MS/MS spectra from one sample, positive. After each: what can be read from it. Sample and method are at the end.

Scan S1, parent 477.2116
(93.0702) 89 <C7H9+>
(95.0493) 93 <C6H7O+>
(105.0699) 84 <C8H9+>
(107.0856) 86 <C8H11+>
(109.0650) 96 <C7H9O+>
(109.1014) 84 <C8H13+>
(119.0858) 97 <C9H11+>
(123.0807) 88 <C8H11O+>
(125.0597) 82 <C7H9O2+>
(133.1013) 104 <C10H13+>
(145.1015) 85 <C11H13+>
(157.1017) 100 <C12H13+>
(159.0809) 75 <C11H11O+>
(161.0966) 99 <C11H13O+>
(173.0968) 80 <C12H13O+>
(307.1689) 88 <C21H23O2+>
(445.1853) 93 <C24H29O8+ loss of CH4O>
(477.2140) 999 <C25H33O9+ precursor>
Interpretation: Tentative composition C25H33O9+. (p = 0.78). RT 8.0 min.

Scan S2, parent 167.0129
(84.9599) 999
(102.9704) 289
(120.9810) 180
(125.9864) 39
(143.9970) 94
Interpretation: Likely inorganic or metal-containing ion. (p = 0.80). RT 8.1 min.

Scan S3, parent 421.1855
(105.0700) 92 <C8H9+>
(109.0652) 91 <C7H9O+>
(119.0857) 91 <C9H11+>
(161.0963) 87 <C11H13O+>
(255.1387) 88 <C17H19O2+>
(269.1522) 91
(283.1349) 103
(301.1450) 95
(311.1292) 90 <C19H19O4+>
(315.1613) 98
(325.1446) 103 <C20H21O4+ loss of C2H8O4>
(325.1815) 90 <C21H25O3+ loss of CH4O5>
(343.1550) 122 <C20H23O5+ loss of C2H6O3>
(343.1862) 101
(389.1550) 95
(403.1755) 91 <C22H27O7+ loss of H2O>
(403.2218) 109
(421.1860) 999 <C22H29O8+ precursor>
Interpretation: Likely formula C22H28O8 ([M+H]+, ion C22H29O8+). (p = 0.83). RT 8.1 min.

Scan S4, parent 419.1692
(95.0856) 65 <C7H11+>
(109.0649) 64 <C7H9O+>
(119.0859) 84 <C9H11+>
(121.1013) 69 <C9H13+>
(123.0806) 70 <C8H11O+>
(161.0961) 68 <C11H13O+>
(225.1279) 70 <C16H17O+>
(239.1440) 62 <C17H19O+>
(253.1237) 76
(281.1541) 83 <C19H21O2+>
(295.1696) 92
(323.1643) 80
(327.1592) 85 <C20H23O4+ loss of H5NaO4>
(341.1760) 78
(359.1483) 63
(359.1862) 65
(401.1976) 128
(419.1679) 999 <C20H28NaO8+ precursor>
Interpretation: Tentative composition C20H28NaO8+. Another ion of the same compound would help confirm this. (p = 0.60). RT 8.2 min.

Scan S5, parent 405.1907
(225.1280) 101 <C16H17O+>
(267.1383) 99 <C18H19O2+>
(281.1538) 119 <C19H21O2+>
(285.1484) 97 <C18H21O3+>
(295.1332) 87 <C19H19O3+>
(299.1651) 98 <C19H23O3+>
(309.1490) 89 <C20H21O3+ loss of C2H8O4>
(313.1799) 90 <C20H25O3+ loss of C2H4O4>
(327.1594) 191 <C20H23O4+ loss of C2H6O3>
(327.1964) 88 <C21H27O3+ loss of CH2O4>
(341.1756) 107 <C21H25O4+ loss of CH2O2 + H2O>
(345.1710) 88 <C20H25O5+ loss of C2H4O2>
(355.1545) 89 <C21H23O5+ loss of CH6O2>
(359.1845) 92 <C21H27O5+ loss of CH2O2>
(369.1702) 87 <C22H25O5+ loss of 2 H2O>
(373.1653) 120 <C21H25O6+ loss of CH4O>
(387.1781) 143
(405.1902) 999 <C22H29O7+ precursor>
Interpretation: Likely formula C22H28O7 ([M+H]+, ion C22H29O7+). (p = 0.85). RT 8.2 min.

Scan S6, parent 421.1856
(109.0653) 89 <C7H9O+>
(119.0858) 103 <C9H11+>
(173.0966) 93 <C12H13O+>
(209.1335) 89 <C16H17+>
(227.1067) 93 <C15H15O2+>
(255.1393) 108
(269.1540) 89 <C18H21O2+>
(283.1342) 105 <C18H19O3+>
(297.1495) 94 <C19H21O3+>
(297.1859) 95 <C20H25O2+>
(311.1286) 87 <C19H19O4+>
(325.1821) 106
(343.1544) 126 <C20H23O5+ loss of C2H6O3>
(357.2084) 97
(371.1475) 89
(389.1577) 119
(403.2191) 151
(421.1852) 999 <C22H29O8+ precursor>
Interpretation: Likely formula C22H28O8 ([M+H]+, ion C22H29O8+). (p = 0.84). RT 8.2 min.
Chance of each structure for C22H28O8 [M+H]+: COC(=O)C(CC=O)C1(C)CCC2C(=O)OC(c3ccoc3)CC2(C)C1C(=O)OC, p=0.15; COC1=C(OC)C(=O)C2(C)C(C1)CC1OC(=O)CC3C(CO)=C(OC)C(=O)C2C13C, p=0.14; not listed, p=0.71

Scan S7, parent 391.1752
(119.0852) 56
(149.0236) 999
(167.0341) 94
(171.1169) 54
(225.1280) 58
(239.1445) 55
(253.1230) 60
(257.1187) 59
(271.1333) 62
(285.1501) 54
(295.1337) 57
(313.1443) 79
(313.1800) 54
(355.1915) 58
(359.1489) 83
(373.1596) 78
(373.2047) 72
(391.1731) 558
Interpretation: By mass alone: 171.1169 C13H15+, 119.0852 C9H11+. No confident formula. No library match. RT 8.2 min.

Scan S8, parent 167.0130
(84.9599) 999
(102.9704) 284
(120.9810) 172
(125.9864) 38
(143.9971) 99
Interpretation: Likely inorganic or metal-containing ion. (p = 0.80). RT 8.3 min.

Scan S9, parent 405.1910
(119.0856) 89 <C9H11+>
(225.1285) 100 <C16H17O+>
(239.1433) 86 <C17H19O+>
(253.1226) 88 <C17H17O2+>
(267.1387) 95 <C18H19O2+>
(271.1332) 79 <C17H19O3+>
(281.1538) 85 <C19H21O2+>
(285.1484) 91 <C18H21O3+>
(299.1651) 85 <C19H23O3+>
(309.1491) 98 <C20H21O3+ loss of C2H8O4>
(313.1438) 97 <C19H21O4+ loss of C3H8O3>
(327.1599) 175 <C20H23O4+ loss of C2H6O3>
(327.1963) 80 <C21H27O3+ loss of CH2O4>
(341.1754) 93 <C21H25O4+ loss of CH2O2 + H2O>
(345.1706) 111 <C20H25O5+ loss of C2H4O2>
(373.1634) 102
(387.1789) 181
(405.1901) 999 <C22H29O7+ precursor>
Interpretation: Composition C22H29O7+; not identified further. (p = 1.00). RT 8.3 min.

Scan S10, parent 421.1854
(93.0703) 74 <C7H9+>
(95.0857) 75 <C7H11+>
(123.0808) 71 <C8H11O+>
(157.1017) 79 <C12H13+>
(171.1175) 75 <C13H15+>
(183.1176) 71 <C14H15+>
(241.1230) 88 <C16H17O2+>
(255.1382) 94 <C17H19O2+>
(269.1535) 82 <C18H21O2+>
(311.1655) 73 <C20H23O3+>
(325.1445) 77 <C20H21O4+ loss of C2H8O4>
(343.1540) 105 <C20H23O5+ loss of C2H6O3>
(343.1863) 84
(357.2081) 92
(389.1581) 117
(403.1681) 88
(403.2205) 90
(421.1849) 999 <C22H29O8+ precursor>
Interpretation: Likely formula C22H28O8 ([M+H]+, ion C22H29O8+). (p = 0.83). RT 8.3 min.

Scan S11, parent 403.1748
(95.0494) 59 <C6H7O+>
(119.0859) 55 <C9H11+>
(121.1014) 54 <C9H13+>
(145.1011) 54 <C11H13+>
(159.0808) 55 <C11H11O+>
(213.1280) 69 <C15H17O+>
(241.1227) 59 <C16H17O2+>
(293.1532) 53 <C20H21O2+>
(297.1854) 57 <C20H25O2+>
(325.1806) 79 <C21H25O3+ loss of CH2O4>
(339.1945) 55
(343.1918) 61
(357.2065) 76
(367.1919) 56
(371.1491) 58 <C21H23O6+ loss of CH4O>
(385.1562) 70
(385.2039) 123
(403.1733) 999 <C22H27O7+ precursor>
Interpretation: Tentative composition C22H27O7+. A better scan would help confirm this. (p = 0.73). RT 8.4 min.

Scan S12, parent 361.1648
(159.1170) 124 <C12H15+>
(171.1170) 131 <C13H15+>
(213.1287) 115 <C15H17O+>
(241.1234) 140 <C16H17O2+>
(255.1381) 154 <C17H19O2+>
(269.1541) 128 <C18H21O2+ loss of C2H4O4>
(283.1373) 192
(283.1653) 191
(287.1648) 118 <C18H23O3+ loss of C2H2O3>
(297.1493) 122 <C19H21O3+ loss of CH2O2 + H2O>
(301.1442) 168 <C18H21O4+ loss of C2H4O2>
(301.1806) 120
(315.1593) 156 <C19H23O4+ loss of CH2O2>
(315.1964) 139
(329.1721) 126
(343.1588) 170
(343.1870) 174
(361.1632) 999 <C20H25O6+ precursor>
Interpretation: Likely formula C20H24O6 ([M+H]+, ion C20H25O6+). (p = 0.71). RT 8.4 min.

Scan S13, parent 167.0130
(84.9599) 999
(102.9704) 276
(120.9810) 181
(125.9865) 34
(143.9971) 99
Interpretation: Likely inorganic or metal-containing ion. (p = 0.80). RT 8.4 min.

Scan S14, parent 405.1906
(133.1015) 92 <C10H13+>
(157.1009) 102 <C12H13+>
(187.1121) 105 <C13H15O+>
(197.1333) 104 <C15H17+>
(225.1283) 93 <C16H17O+>
(239.1437) 93 <C17H19O+>
(267.1385) 114 <C18H19O2+>
(281.1542) 122 <C19H21O2+>
(313.1794) 93 <C20H25O3+ loss of C2H4O4>
(327.1592) 152 <C20H23O4+ loss of C2H6O3>
(327.1969) 99 <C21H27O3+ loss of CH2O4>
(345.1701) 90 <C20H25O5+ loss of C2H4O2>
(355.1545) 126 <C21H23O5+ loss of CH6O2>
(359.1862) 93 <C21H27O5+ loss of CH2O2>
(373.1652) 122 <C21H25O6+ loss of CH4O>
(387.1757) 196
(387.2256) 120
(405.1902) 999 <C22H29O7+ precursor>
Interpretation: Likely formula C22H28O7 ([M+H]+, ion C22H29O7+). (p = 0.83). RT 8.4 min.

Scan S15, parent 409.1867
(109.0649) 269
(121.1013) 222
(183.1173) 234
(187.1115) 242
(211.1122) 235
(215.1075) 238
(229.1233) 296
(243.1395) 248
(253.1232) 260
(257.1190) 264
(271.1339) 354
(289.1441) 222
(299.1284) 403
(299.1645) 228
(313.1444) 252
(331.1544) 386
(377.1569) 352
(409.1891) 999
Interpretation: Probably not a sample metabolite as such: calcium adduct ion, CaC17H36NO5Cl+. (p = 0.66). RT 8.4 min.

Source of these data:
Source given for the study: environmental samples
Instrument: Q Exactive
Study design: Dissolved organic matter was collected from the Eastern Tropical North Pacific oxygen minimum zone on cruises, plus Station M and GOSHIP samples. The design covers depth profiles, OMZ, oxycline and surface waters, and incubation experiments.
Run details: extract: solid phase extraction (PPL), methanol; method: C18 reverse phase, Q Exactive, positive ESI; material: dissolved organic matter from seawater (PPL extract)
Dataset: Lab ETNP 2017 and 2018
